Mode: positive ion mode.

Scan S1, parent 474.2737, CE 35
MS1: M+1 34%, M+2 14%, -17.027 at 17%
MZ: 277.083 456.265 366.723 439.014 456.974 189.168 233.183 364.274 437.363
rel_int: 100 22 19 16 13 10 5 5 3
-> Tentative formulas, best first: C20H46NO7P2+, score 0.69. If right, neutral C20H45NO7P2, [M+H]+. Retention 99.9 min.

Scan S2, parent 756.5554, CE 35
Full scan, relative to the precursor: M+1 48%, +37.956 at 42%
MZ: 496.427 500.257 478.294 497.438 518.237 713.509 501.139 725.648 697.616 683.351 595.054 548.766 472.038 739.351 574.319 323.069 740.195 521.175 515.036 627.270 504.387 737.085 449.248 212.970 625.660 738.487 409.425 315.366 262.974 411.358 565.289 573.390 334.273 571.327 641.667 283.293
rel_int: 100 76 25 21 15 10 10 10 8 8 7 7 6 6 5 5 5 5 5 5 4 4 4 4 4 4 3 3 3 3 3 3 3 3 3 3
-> Tentative formulas, best first: C49H74NO5+, score 0.18. Retention 100.0 min.

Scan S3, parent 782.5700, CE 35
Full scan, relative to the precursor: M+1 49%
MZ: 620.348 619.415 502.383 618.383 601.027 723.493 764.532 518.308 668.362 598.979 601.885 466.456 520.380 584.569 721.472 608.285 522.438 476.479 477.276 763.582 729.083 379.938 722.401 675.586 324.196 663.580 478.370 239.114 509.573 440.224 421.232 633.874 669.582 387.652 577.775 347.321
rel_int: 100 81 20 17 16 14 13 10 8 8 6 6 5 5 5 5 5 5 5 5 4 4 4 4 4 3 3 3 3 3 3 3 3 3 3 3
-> Ion formula probably C44H81NO8P+. Much of the strong signal is not assigned to this ion. Retention 100.3 min.

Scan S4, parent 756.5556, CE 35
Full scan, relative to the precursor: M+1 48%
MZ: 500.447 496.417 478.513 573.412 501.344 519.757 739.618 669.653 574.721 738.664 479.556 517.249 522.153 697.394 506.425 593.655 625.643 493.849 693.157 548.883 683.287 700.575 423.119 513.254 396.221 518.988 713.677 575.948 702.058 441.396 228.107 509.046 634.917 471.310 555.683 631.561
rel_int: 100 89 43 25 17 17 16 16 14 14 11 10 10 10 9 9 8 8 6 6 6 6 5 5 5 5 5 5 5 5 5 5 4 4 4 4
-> Tentative formulas, best first: C49H74NO5+, score 0.15. Retention 100.4 min.

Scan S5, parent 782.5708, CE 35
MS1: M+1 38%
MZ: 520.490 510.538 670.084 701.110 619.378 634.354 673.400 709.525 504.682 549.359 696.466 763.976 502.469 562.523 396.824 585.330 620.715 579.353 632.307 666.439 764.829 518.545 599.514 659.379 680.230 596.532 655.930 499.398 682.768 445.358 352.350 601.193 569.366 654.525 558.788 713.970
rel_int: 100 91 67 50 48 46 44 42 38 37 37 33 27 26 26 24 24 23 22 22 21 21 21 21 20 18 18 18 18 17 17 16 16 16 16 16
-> Ion formula probably C44H81NO8P+. A better scan would help confirm this. Much of the strong signal is not assigned to this ion. Retention 100.7 min.

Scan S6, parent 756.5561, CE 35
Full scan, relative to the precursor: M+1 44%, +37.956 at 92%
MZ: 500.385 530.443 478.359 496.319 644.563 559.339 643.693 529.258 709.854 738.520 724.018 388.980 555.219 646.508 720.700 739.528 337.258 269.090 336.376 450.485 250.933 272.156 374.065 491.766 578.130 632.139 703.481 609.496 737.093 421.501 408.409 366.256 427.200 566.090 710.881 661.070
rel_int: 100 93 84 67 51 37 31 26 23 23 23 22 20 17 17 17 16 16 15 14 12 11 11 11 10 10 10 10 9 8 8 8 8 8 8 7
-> Tentative formulas, best first: C42H79NO8P+, score 0.19. Mass differences fit NH3 to 739.528. Retention 100.8 min.

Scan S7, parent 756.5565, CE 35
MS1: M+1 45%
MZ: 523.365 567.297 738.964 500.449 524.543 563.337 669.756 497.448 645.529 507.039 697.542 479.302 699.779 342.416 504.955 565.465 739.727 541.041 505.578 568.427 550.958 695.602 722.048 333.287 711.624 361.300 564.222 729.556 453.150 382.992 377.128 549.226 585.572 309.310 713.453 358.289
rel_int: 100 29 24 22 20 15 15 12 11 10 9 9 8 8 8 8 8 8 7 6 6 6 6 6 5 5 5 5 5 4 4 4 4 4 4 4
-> Tentative formulas, best first: C42H79NO8P+, score 0.10. Retention 101.3 min.

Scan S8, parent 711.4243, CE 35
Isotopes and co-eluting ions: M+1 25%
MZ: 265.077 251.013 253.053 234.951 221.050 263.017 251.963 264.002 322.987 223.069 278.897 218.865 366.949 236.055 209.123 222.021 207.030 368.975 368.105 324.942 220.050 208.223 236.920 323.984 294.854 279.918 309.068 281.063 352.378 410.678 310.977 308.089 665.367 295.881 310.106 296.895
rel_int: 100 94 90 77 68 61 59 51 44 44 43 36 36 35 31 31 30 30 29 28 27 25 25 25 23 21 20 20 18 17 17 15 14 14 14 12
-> Tentative formulas, best first: C32H70KN2O8P2+, score 0.23. Retention 101.9 min.

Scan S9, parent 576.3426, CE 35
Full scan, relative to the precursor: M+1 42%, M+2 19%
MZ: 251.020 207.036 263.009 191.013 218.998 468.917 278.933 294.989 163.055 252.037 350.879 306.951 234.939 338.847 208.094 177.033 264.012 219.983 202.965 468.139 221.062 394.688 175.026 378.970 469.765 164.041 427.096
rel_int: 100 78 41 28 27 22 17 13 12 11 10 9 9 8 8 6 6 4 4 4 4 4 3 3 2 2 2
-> Tentative formulas, best first: C27H56KNO7P+, score 0.42. Retention 102.5 min.

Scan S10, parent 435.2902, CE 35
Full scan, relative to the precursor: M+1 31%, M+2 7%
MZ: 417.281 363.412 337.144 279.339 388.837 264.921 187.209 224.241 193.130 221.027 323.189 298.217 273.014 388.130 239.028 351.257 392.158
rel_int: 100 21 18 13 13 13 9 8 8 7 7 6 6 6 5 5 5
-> Mass differences fit H2O to 417.281. Retention 103.9 min.

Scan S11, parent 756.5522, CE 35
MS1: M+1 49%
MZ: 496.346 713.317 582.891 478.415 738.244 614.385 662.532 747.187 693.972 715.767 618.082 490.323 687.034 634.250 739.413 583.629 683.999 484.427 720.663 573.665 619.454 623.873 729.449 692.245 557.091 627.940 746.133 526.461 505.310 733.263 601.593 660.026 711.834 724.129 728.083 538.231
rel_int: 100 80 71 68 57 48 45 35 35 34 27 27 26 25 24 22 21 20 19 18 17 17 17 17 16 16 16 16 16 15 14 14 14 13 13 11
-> Ion formula probably C42H79NO8P+. Much of the strong signal is not assigned to this ion. Retention 105.2 min.

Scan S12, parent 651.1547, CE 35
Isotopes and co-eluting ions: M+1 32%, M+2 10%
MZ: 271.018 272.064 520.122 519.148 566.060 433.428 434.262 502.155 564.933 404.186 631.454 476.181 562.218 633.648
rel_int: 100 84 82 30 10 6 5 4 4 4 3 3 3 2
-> Tentative formulas, best first: C23H32N4O16P+, score 0.08. Retention 105.2 min.

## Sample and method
Listed for the study as a whole: Petroselinum crispum, blank sample
Mass spectrometer: LTQ-FT (Thermo Fisher Scientific)
Run details: treatment: greenhouse grown, 34S labeled; tissue: shoot; organism: Petroselinum crispum; cultivar: Paramount
Data set: LC-MS analysis of parsley
Repository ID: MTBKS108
